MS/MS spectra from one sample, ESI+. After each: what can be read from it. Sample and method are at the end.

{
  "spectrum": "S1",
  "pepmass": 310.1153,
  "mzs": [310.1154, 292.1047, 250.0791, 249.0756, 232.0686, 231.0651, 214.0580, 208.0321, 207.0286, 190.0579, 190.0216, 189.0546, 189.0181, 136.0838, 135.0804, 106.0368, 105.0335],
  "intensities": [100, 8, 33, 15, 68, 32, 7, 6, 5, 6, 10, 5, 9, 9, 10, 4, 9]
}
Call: The ion is C19H17O4+. The selected precursor is its M+1 isotope peak. It comes off at 7.4 min.

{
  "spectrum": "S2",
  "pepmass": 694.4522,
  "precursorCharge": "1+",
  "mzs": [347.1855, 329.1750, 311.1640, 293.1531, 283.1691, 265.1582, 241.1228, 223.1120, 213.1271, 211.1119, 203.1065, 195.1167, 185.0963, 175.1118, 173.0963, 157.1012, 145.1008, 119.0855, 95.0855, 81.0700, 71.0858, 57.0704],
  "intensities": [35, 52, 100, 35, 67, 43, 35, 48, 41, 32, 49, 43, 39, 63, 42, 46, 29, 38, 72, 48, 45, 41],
  "label": ["C20H27O5+", "C20H25O4+", "C20H23O3+", "C20H21O2+", "C19H23O2+", "C19H21O+", "C16H17O2+", "C16H15O+", "C15H17O+", "C15H15O+", "C13H15O2+", "C15H15+", "C13H13O+", "C12H15O+", "C12H13O+", "C12H13+", "", "C9H11+", "C7H11+", "C6H9+", "C5H11+", "C4H9+"]
}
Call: Best ion formula, uncertain: C38H64NO10+. Confidence 0.59. It comes off at 7.4 min.

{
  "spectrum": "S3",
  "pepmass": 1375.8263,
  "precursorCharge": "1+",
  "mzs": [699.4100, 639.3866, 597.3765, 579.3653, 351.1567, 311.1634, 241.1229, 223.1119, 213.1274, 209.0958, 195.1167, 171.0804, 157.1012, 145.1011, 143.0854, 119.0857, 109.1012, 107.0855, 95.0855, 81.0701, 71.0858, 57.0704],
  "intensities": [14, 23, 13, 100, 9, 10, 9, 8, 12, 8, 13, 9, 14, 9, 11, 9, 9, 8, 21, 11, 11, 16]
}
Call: The ion is C76H120NaO20+. This ion alone may not settle the call. Much of the strong signal is not assigned to this ion. It comes off at 7.4 min.

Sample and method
Source given for the study: environmental samples
Mass spectrometer: Q Exactive
Preparation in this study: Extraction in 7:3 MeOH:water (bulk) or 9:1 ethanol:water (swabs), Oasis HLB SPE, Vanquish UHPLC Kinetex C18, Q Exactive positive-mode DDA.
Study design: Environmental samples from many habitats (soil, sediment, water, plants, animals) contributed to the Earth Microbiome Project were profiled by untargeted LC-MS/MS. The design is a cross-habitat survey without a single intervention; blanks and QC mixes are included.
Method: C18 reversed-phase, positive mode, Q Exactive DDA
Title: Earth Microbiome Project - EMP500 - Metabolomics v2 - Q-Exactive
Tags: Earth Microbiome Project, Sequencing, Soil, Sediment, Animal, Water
